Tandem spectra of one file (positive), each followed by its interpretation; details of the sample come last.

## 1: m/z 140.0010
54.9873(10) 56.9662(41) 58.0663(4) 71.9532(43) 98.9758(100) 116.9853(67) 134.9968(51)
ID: Reads as inorganic or metal-containing ion. Estimated probability 0.80. tR 18.0 min.

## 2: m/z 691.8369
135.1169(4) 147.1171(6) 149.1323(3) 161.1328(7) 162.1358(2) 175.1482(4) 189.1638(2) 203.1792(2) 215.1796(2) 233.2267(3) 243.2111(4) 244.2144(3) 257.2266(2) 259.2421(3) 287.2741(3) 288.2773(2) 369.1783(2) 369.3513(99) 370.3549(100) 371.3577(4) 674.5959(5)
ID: By mass alone: 161.1328 C12H17+, 147.1171 C11H15+. tR 10.6 min.

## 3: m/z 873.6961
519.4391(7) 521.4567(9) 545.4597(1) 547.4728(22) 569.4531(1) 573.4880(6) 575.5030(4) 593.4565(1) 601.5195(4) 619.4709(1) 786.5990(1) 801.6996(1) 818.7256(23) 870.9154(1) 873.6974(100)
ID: Ion formula C55H94NaO6+; adduct and structure open. Class: Glycerolipids. This ion alone may not settle the call. Estimated probability 0.95. tR 9.9 min.
Peaks:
  545.4597 C35H61O4+
  873.6974 C55H94NaO6+ precursor

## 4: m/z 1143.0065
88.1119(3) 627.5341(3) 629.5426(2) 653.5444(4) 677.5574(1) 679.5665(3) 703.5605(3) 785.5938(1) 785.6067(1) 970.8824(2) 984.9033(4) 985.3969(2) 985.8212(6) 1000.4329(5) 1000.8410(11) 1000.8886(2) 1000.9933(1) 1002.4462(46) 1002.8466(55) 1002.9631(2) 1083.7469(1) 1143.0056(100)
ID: Ion formula probably C75H132NO6+. Estimated probability 0.58. tR 10.5 min.
Peaks:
  653.5444 C43H73O4+
  679.5665 C45H75O4+
  703.5605 C47H75O4+
  970.8824 C62H116NO6+
  985.8212 C65H109O6+
  1000.8410 C65H110NO6+
  1002.8466 C65H112NO6+
  1143.0056 C75H132NO6+ precursor

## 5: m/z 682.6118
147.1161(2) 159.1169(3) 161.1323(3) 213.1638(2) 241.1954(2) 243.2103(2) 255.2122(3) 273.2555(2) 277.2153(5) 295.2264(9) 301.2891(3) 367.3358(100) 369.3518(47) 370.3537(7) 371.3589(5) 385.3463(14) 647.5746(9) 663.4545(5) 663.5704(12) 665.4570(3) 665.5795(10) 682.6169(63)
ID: Likely the lipid CE 18:2;O (C45H76O3, [M+NH4]+). Estimated probability 0.75. tR 9.5 min.
Peaks:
  277.2153 C18H29O2+
  295.2264 C18H31O3+
  367.3358 C27H43+
  369.3518 C27H45+
  385.3463 C27H45O+
  647.5746 C45H75O2+
  682.6169 C45H80NO3+ precursor

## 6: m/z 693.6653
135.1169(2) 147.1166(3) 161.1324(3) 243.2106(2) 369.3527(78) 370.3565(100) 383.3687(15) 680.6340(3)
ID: Candidate ion formulas, none certain: C47H85N2O+ 0.13. tR 10.9 min.

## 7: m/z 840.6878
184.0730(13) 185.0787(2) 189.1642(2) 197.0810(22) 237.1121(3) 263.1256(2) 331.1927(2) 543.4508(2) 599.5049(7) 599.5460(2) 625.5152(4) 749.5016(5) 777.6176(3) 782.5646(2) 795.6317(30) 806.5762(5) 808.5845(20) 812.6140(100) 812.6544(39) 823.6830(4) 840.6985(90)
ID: Neutral losses: C2H4 to 812.6544, C2H7N to 795.6317. tR 9.6 min.

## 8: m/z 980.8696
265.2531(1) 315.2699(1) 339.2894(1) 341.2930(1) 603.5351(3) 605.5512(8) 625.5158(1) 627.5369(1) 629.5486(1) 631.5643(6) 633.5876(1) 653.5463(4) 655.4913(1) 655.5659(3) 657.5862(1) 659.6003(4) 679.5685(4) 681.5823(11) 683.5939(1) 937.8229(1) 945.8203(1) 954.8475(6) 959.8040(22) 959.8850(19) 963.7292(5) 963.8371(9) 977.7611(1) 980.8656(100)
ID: Ion formula C63H114NO6+; adduct and structure open. Estimated probability 0.92. tR 10.9 min.
Peaks:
  339.2894 C21H39O3+
  603.5351 C39H71O4+
  605.5512 C39H73O4+
  629.5486 C41H73O4+
  631.5643 C41H75O4+
  653.5463 C43H73O4+
  655.5659 C43H75O4+
  657.5862 C43H77O4+
  659.6003 C43H79O4+
  679.5685 C45H75O4+
  681.5823 C45H77O4+
  683.5939 C45H79O4+
  954.8475 C61H112NO6+
  963.8371 C63H111O6+
  980.8656 C63H114NO6+ precursor

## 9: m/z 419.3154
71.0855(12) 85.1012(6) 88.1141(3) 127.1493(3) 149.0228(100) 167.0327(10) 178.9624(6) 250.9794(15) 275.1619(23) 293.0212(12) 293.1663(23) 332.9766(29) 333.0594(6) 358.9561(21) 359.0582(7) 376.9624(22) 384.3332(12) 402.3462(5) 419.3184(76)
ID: Ion C26H43O4+, likely [M+H]+ of C26H42O4; structure open. Class: Benzene and substituted derivatives. Estimated probability 0.80. tR 16.8 min.
Peaks:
  71.0855 C5H11+
  85.1012 C6H13+
  149.0228 C8H5O3+
  167.0327 C8H7O4+
  275.1619 C17H23O3+
  419.3184 C26H43O4+ precursor
Possible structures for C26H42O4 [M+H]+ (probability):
  Diisononyl phthalate, CC(C)CCCCCCOC(=O)c1ccccc1C(=O)OCCCCCCC(C)C, p=22%
  bis(4,6-dimethylheptyl) benzene-1,2-dicarboxylate, CC(C)CC(C)CCCOC(=O)c1ccccc1C(=O)OCCCC(C)CC(C)C, p=4%
  Octyl decyl phthalate, CCCCCCCCCCOC(=O)c1ccccc1C(=O)OCCCCCCCC, p=4%
  none of these, p=70%

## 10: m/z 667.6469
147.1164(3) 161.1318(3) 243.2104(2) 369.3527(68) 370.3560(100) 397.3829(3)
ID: Candidate ion formulas, none certain: C45H83N2O+ 0.22. tR 10.8 min.

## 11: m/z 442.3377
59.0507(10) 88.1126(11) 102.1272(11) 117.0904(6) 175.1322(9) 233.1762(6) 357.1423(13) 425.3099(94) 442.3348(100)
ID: Likely PPG (7), CC(O)COC(C)COC(C)COC(C)COC(C)COC(C)COC(C)CO or a close isomer (C21H44O8, [M+NH4]+). Estimated probability 0.76. tR 16.3 min.
Peaks:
  117.0904 C6H13O2+
  175.1322 C9H19O3+
  233.1762 C12H25O4+
  425.3099 C21H45O8+
  442.3348 C21H48NO8+ precursor
Possible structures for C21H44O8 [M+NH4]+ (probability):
  PPG (7), CC(O)COC(C)COC(C)COC(C)COC(C)COC(C)COC(C)CO, p=20%
  CC(O)COCC(C)OCC(C)OCC(C)OCC(C)OCC(C)OCC(C)O, p=7%
  OCCCOCCCOCCCOCCCOCCCOCCCOCCCO, p=6%
  none of these, p=67%

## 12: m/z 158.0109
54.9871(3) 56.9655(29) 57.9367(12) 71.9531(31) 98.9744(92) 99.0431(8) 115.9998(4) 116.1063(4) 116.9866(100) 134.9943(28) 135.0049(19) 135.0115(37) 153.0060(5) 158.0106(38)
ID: Reads as inorganic or metal-containing ion. Estimated probability 0.80. tR 11.8 min.

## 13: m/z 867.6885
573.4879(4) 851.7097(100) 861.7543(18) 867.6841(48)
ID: Ion formula C53H96KO6+; adduct and structure open. This ion alone may not settle the call. Some main peaks are unassigned, so the spectrum may be mixed. tR 10.2 min.

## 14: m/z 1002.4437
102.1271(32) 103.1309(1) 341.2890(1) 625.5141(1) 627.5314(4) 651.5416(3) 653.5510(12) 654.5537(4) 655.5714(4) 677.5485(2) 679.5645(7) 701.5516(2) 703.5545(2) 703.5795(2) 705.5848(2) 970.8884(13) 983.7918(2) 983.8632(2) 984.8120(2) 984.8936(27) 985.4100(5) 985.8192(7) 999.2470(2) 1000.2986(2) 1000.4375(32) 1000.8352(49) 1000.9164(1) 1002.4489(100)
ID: Neutral losses: NH3 to 985.4100. By mass alone: 102.1271 C6H16N+. tR 10.5 min.

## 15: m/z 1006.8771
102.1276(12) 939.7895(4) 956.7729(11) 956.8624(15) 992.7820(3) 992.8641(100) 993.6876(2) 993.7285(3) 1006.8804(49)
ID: Ion formula probably C65H116NO6+. A better scan would help confirm this. Estimated probability 0.78. tR 10.3 min.
Peaks:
  956.8624 C61H114NO6+
  992.8641 C64H114NO6+
  1006.8804 C65H116NO6+ precursor

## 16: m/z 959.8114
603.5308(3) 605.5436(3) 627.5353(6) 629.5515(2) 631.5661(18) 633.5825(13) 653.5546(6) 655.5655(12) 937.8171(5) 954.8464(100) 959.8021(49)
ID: Ion formula probably C61H108NaO6+. tR 10.9 min.

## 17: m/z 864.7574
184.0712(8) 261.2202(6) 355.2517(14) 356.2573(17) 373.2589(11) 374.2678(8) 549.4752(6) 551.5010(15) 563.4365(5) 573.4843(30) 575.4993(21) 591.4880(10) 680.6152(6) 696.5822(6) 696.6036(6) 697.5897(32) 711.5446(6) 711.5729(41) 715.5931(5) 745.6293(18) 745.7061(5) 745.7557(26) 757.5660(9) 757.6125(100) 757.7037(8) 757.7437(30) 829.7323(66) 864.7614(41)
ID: Ion formula probably C53H102NO7+. A better scan would help confirm this. Estimated probability 0.77. tR 9.3 min.
Peaks:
  261.2202 C18H29O+
  356.2573 C23H34NO2+
  373.2589 C20H37O6+
  374.2678 C23H36NO3+
  551.5010 C35H67O4+
  575.4993 C37H67O4+
  680.6152 C42H82NO5+
  696.5822 C41H78NO7+
  745.7061 C49H93O4+
  757.7037 C50H93O4+
  757.7437 C51H97O3+
  829.7323 C53H97O6+
  864.7614 C53H102NO7+ precursor

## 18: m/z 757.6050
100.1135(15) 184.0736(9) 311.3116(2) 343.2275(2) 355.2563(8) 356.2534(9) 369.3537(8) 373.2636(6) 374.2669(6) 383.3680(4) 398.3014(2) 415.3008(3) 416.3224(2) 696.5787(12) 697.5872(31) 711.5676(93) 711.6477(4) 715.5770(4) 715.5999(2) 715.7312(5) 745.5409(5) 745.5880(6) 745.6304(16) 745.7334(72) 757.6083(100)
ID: Neutral losses: C2H4O2 to 697.5872. By mass alone: 100.1135 C6H14N+. tR 9.3 min.

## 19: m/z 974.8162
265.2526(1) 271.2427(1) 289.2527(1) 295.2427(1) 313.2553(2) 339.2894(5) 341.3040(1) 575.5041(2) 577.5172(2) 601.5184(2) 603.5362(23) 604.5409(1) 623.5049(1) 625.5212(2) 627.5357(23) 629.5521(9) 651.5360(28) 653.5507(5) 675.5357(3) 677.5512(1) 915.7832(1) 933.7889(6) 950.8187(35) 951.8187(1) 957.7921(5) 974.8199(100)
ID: Ion formula C63H108NO6+; adduct and structure open. Class: Glycerolipids. Estimated probability 0.92. tR 10.5 min.
Peaks:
  313.2553 C22H33O+
  339.2894 C21H39O3+
  575.5041 C37H67O4+
  577.5172 C37H69O4+
  601.5184 C39H69O4+
  603.5362 C39H71O4+
  625.5212 C41H69O4+
  627.5357 C41H71O4+
  629.5521 C41H73O4+
  651.5360 C43H71O4+
  653.5507 C43H73O4+
  675.5357 C45H71O4+
  677.5512 C45H73O4+
  933.7889 C61H105O6+
  957.7921 C63H105O6+
  974.8199 C63H108NO6+ precursor

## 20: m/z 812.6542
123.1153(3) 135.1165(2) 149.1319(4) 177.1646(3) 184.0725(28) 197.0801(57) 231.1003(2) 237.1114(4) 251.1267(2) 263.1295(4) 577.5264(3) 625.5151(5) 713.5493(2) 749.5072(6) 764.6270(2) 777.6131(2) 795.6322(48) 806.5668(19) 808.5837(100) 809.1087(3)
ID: Ion formula probably C47H91NO7P+. Estimated probability 0.64. tR 9.6 min.
Peaks:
  149.1319 C11H17+
  184.0725 C5H15NO4P+
  197.0801 C10H13O4+
  237.1114 C13H17O4+
  625.5151 C34H74O7P+
  795.6322 C47H88O7P+

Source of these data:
Sample origin: Mus musculus
Treatment: maternal Western diet plus BPA
Time: 10 months
Material: plasma
Dataset: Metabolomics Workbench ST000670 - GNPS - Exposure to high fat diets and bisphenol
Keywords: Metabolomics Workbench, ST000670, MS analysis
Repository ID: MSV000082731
